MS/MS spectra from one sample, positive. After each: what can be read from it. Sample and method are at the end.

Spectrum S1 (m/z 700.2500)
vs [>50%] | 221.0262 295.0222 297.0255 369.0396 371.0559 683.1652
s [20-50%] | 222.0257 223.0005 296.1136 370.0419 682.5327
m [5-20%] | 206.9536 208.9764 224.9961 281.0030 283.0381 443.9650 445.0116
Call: Likely siloxane background ion. A better scan would help confirm this. Elutes at 23.0 min.

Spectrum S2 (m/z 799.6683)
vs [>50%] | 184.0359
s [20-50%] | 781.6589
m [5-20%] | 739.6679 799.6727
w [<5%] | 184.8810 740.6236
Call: C46H92N2O6P+; most likely C46H91N2O6P as [M+H]+. No structure assigned. A better scan would help confirm this. Elutes at 23.1 min.
Peak assignments: m/z 799.6727 precursor; m/z 781.6589 C46H90N2O5P+ (loss of H2O); m/z 184.0359 C4H11NO5P+

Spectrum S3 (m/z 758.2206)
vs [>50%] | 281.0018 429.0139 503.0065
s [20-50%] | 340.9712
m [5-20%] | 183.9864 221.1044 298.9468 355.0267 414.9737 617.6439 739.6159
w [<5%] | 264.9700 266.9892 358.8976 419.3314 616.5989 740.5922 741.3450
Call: Likely siloxane background ion. A better scan would help confirm this. Elutes at 23.1 min.

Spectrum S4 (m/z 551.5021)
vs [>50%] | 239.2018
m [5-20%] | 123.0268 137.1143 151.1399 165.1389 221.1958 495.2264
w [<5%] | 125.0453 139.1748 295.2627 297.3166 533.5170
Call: Composition C35H67O4+; not identified further. A better scan would help confirm this. Elutes at 23.1 min.

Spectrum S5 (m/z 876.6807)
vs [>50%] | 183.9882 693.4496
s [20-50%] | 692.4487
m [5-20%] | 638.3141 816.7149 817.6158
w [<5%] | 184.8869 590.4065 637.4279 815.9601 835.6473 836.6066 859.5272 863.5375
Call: Ion formula probably C52H95NO7P+. A better scan would help confirm this. Elutes at 23.2 min.

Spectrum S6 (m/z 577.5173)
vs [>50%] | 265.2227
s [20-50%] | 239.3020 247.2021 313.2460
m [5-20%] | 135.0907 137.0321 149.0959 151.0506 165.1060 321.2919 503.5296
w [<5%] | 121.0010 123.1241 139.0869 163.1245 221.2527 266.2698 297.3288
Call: Ion formula probably C37H69O4+. A better scan would help confirm this. Much of the strong signal is not assigned to this ion. Elutes at 23.3 min.

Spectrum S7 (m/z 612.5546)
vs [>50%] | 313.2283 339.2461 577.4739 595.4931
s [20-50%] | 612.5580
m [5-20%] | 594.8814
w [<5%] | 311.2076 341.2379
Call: Ion formula probably C37H74NO5+. A better scan would help confirm this. Much of the strong signal is not assigned to this ion. Elutes at 23.3 min.

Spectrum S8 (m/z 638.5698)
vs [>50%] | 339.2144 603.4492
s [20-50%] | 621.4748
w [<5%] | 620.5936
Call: Composition C39H76NO5+; not identified further. A better scan would help confirm this. Much of the strong signal is not assigned to this ion. Elutes at 23.3 min.

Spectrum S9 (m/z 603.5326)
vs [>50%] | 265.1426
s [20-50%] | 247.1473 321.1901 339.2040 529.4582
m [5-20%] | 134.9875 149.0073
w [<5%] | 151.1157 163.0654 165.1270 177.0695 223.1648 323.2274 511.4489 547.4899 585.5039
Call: Composition C39H71O4+; not identified further. A better scan would help confirm this. Elutes at 23.3 min.

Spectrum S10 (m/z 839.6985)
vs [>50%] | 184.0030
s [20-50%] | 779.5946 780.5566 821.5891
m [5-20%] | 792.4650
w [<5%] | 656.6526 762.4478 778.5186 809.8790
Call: Composition C49H96N2O6P+; not identified further. A better scan would help confirm this. Elutes at 23.3 min.

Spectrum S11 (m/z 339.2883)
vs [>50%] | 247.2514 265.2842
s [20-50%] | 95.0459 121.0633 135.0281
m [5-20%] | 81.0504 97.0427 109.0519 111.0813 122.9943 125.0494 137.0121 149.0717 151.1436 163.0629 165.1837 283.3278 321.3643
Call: Composition C21H39O3+; not identified further. A better scan would help confirm this. Much of the strong signal is not assigned to this ion. Elutes at 23.3 min.

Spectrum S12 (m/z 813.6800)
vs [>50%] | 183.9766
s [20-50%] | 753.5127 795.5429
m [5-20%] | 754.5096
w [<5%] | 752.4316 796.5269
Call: Ion formula probably C47H94N2O6P+. A better scan would help confirm this. Elutes at 23.6 min.

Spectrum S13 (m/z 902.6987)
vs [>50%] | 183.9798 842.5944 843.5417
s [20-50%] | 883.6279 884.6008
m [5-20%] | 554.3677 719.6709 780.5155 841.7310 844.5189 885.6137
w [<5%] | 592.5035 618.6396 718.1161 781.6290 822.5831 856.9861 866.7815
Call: Ion formula probably C54H97NO7P+. A better scan would help confirm this. Elutes at 23.6 min.

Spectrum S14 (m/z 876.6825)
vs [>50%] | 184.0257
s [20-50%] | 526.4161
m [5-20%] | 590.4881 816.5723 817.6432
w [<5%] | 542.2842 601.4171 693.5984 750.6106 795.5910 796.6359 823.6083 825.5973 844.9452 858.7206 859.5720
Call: Ion formula probably C52H95NO7P+. A better scan would help confirm this. Elutes at 23.7 min.

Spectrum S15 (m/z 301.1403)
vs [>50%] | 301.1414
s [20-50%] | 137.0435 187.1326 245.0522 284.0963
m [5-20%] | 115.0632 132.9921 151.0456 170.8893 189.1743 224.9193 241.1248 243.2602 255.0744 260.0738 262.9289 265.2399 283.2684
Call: Composition C16H22NaO4+; not identified further. Another ion of the same compound would help confirm this. Elutes at 23.7 min.

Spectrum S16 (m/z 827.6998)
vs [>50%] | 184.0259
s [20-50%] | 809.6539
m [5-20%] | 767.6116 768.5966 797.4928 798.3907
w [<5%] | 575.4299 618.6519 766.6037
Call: Ion formula probably C48H96N2O6P+. A better scan would help confirm this. Elutes at 23.8 min.

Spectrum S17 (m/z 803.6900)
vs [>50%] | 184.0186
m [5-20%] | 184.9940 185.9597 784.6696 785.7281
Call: Ion formula probably C46H94N2O6P+. What was isolated is the M+2 isotope of that ion. Elutes at 23.9 min.

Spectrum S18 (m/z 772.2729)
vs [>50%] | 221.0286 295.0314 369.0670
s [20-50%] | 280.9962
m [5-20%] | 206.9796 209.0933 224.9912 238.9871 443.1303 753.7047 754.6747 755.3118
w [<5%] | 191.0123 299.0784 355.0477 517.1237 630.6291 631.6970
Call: Likely siloxane background ion. A better scan would help confirm this. Elutes at 23.9 min.

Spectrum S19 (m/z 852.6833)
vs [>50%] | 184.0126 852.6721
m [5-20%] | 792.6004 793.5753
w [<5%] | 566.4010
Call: Ion formula probably C50H95NO7P+. A better scan would help confirm this. Elutes at 23.9 min.
Peak assignments: m/z 792.6004 C47H85O7P+•

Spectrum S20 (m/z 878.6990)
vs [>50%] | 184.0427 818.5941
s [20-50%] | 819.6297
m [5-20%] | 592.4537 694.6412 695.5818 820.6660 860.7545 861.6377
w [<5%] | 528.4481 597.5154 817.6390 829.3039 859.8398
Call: Ion formula probably C52H97NO7P+. A better scan would help confirm this. Elutes at 24.1 min.

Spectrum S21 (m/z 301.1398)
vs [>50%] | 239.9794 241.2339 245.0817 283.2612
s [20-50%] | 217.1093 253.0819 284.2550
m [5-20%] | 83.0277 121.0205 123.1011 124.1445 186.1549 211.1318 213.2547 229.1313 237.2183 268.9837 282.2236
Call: Ion formula probably C16H22NaO4+. Another ion of the same compound would help confirm this. Elutes at 24.1 min.

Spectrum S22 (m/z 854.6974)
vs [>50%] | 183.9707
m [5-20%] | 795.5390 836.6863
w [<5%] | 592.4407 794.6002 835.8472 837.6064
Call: Ion formula probably C50H97NO7P+. A better scan would help confirm this. Much of the strong signal is not assigned to this ion. Elutes at 24.1 min.

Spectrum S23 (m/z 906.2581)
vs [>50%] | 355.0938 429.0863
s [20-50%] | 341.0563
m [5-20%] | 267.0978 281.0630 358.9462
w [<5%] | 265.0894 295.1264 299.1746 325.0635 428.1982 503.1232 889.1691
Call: Likely siloxane background ion. Elutes at 24.1 min.

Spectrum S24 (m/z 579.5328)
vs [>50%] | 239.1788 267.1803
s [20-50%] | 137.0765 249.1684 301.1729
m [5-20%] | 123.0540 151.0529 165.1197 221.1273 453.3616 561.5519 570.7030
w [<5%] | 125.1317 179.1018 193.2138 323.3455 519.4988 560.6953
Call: Composition C37H71O4+; not identified further. A better scan would help confirm this. Elutes at 24.2 min.

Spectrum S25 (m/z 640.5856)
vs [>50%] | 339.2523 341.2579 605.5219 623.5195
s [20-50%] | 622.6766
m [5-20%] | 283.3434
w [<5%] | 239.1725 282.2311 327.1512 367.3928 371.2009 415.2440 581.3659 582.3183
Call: Ion formula probably C39H78NO5+. Elutes at 24.2 min.

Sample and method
Mass spectrometer: LTQ Velos ETD
Method: LC-MS/MS lipidomics positive mode
Run type: pooled QC
Project: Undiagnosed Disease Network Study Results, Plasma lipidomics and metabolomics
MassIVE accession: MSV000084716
